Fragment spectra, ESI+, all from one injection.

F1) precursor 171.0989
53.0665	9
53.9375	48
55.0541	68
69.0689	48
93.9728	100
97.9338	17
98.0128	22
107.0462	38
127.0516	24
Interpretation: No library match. No formula scored well. Fragments with one fitting formula: 69.0689 C5H9+.

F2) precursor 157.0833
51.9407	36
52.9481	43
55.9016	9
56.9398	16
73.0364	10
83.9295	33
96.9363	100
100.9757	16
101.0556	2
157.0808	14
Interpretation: Reads as inorganic or metal-containing ion. Estimated probability 0.80.

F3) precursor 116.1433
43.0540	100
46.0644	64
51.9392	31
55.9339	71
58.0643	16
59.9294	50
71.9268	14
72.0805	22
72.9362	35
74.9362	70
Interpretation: Likely formula C7H17N ([M+H]+, ion C7H18N+). Much of the strong signal is not assigned to this ion.

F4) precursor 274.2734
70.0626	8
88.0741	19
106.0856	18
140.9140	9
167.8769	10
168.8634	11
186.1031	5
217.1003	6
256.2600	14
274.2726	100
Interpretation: The ion is C16H36NO2+.

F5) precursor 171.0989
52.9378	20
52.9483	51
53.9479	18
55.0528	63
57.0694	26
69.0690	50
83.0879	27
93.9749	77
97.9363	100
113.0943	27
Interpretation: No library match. No formula scored well. Fragments with one fitting formula: 69.0690 C5H9+, 57.0694 C4H9+.

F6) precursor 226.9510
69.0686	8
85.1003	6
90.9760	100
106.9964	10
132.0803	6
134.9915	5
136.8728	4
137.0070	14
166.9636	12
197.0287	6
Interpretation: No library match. No formula scored well.

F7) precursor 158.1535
41.0386	27 = C3H5+
46.0282	19 = CH4NO+
46.0651	23 = C2H8N+
57.0699	100 = C4H9+
57.9339	62
96.9368	38
97.9375	15
98.9604	64
102.0904	79 = C5H12NO+
112.1126	14 = C7H14N+
Interpretation: Best ion formula, uncertain: C9H20NO+. The call may need more than this one scan. Estimated probability 0.79.
Possible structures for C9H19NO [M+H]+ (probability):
- N,N-dibutylformamide, CCCCN(C=O)CCCC, p=0.12
- N,N-bis(2-methylpropyl)formamide, CC(C)CN(C=O)CC(C)C, p=0.04
- none of these, p=0.84

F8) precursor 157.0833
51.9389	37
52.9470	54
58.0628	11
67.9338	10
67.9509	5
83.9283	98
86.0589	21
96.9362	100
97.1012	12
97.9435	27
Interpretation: Reads as inorganic or metal-containing ion. Estimated probability 0.80.

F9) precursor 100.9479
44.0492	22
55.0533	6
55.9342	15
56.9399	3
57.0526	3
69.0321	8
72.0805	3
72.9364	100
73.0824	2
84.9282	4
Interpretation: Reads as inorganic or metal-containing ion. Estimated probability 0.80.

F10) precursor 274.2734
43.0533	5 = C3H7+
81.0685	7
88.0762	18 = C4H10NO+
102.0869	4
106.0858	11 = C4H12NO2+
125.8860	6
137.1353	5
230.2484	8 = C14H32NO+
242.1837	3
274.2732	100 = precursor
Interpretation: [M+H]+ of C16H35NO2; a weak lead is Lauryldiethanolamine, CCCCCCCCCCCCN(CCO)CCO or something close to it. Estimated probability 0.57.
Possible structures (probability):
- Lauryldiethanolamine, CCCCCCCCCCCCN(CCO)CCO as [M+H]+, p=0.33
- Palmitic acid, CCCCCCCCCCCCCCCC(=O)O as [M+NH4]+, p=0.27
- none of these, p=0.40

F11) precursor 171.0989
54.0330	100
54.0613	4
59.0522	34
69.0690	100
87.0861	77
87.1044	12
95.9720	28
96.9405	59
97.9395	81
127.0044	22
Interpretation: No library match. No formula scored well. Fragments with one fitting formula: 69.0690 C5H9+.

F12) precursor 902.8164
46.0654	100
47.0680	6
67.0528	4
74.0965	6
374.8571	2
603.5345	17 = C39H71O4+
613.8972	4
667.5158	6
698.9526	2
902.8162	11 = precursor
Interpretation: The ion is C57H108NO6+. This scan alone may not settle the call. Estimated probability 0.94.

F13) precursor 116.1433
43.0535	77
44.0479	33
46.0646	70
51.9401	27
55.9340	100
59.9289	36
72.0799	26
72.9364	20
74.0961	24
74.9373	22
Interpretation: Likely formula C7H17N ([M+H]+, ion C7H18N+). Much of the strong signal is not assigned to this ion.

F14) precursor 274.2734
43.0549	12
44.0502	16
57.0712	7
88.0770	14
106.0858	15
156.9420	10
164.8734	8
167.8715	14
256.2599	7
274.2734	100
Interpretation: Likely formula C16H35NO2 ([M+H]+, ion C16H36NO2+).

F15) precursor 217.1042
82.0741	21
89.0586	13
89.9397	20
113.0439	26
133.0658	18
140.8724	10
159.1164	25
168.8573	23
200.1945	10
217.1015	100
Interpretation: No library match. No formula scored well. Fragments with one fitting formula: 159.1164 C12H15+, 89.0586 C4H9O2+.

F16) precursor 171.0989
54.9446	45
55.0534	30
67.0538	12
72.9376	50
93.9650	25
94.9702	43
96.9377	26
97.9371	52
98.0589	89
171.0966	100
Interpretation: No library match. No formula scored well. Fragments with one fitting formula: 55.0534 C4H7+.

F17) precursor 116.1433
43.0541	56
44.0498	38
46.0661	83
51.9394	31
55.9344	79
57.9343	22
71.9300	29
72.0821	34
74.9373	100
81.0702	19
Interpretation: Likely formula C7H17N ([M+H]+, ion C7H18N+). Much of the strong signal is not assigned to this ion.

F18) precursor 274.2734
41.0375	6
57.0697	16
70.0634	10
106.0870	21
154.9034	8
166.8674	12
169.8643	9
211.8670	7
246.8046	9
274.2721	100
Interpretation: Likely formula C16H35NO2 ([M+H]+, ion C16H36NO2+).

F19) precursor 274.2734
57.0685	10
70.0640	9 = C4H8N+
71.0850	14 = C5H11+
88.0749	38 = C4H10NO+
106.0848	18
161.1295	7
213.0870	6
230.2420	11
256.2630	10 = C16H34NO+
274.2719	100 = precursor
Interpretation: [M+H]+ of C16H35NO2; a weak lead is Lauryldiethanolamine, CCCCCCCCCCCCN(CCO)CCO or something close to it. Estimated probability 0.56.
Possible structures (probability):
- Lauryldiethanolamine, CCCCCCCCCCCCN(CCO)CCO as [M+H]+, p=0.56
- Palmitic acid, CCCCCCCCCCCCCCCC(=O)O as [M+NH4]+, p=0.33
- none of these, p=0.11

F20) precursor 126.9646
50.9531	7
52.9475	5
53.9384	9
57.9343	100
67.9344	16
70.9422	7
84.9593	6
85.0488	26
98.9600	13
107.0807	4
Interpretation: Reads as inorganic or metal-containing ion. Estimated probability 0.80.

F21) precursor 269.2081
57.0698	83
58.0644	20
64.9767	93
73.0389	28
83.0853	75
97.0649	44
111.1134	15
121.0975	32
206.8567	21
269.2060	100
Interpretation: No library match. No formula scored well. Fragments with one fitting formula: 58.0644 C3H8N+, 57.0698 C4H9+.

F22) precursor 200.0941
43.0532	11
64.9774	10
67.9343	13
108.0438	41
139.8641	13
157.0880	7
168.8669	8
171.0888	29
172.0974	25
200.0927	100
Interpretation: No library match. No formula scored well. Mass differences fit HNCO to 157.0880. Fragments with one fitting formula: 43.0532 C3H7+.

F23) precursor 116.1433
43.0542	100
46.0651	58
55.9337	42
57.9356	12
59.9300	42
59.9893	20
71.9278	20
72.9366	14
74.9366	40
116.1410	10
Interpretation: Likely formula C7H17N ([M+H]+, ion C7H18N+). Much of the strong signal is not assigned to this ion.

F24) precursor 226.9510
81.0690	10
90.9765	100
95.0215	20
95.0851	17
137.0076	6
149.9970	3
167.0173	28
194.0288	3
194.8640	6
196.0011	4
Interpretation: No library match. No formula scored well.

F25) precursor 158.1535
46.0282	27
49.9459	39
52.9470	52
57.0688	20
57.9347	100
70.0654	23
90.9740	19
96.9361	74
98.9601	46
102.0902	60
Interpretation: Best ion formula, uncertain: C9H20NO+. The call may need more than this one scan. Much of the strong signal is not assigned to this ion.

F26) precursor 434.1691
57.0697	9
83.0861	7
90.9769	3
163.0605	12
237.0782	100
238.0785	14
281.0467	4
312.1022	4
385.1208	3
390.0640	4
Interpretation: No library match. No formula scored well. Fragments with one fitting formula: 83.0861 C6H11+, 57.0697 C4H9+.

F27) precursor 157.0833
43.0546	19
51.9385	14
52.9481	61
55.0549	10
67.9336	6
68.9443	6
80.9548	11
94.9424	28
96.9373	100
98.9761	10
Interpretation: Reads as inorganic or metal-containing ion. Estimated probability 0.80.

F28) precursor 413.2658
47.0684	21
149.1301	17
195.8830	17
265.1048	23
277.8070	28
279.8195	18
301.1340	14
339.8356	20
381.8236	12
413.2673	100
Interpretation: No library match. No formula scored well.

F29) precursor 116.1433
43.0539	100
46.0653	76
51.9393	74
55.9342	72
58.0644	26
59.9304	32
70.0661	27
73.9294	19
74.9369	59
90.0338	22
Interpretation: Likely formula C7H17N ([M+H]+, ion C7H18N+). Much of the strong signal is not assigned to this ion.

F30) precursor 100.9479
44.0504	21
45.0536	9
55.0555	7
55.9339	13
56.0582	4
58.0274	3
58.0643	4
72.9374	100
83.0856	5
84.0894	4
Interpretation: Reads as inorganic or metal-containing ion. Estimated probability 0.80.

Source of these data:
Organism: Homo sapiens
Acquired on: 6545 Q-TOF LC/MS
Dataset: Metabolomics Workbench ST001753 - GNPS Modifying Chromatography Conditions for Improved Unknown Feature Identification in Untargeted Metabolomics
Keywords: GNPS
Repository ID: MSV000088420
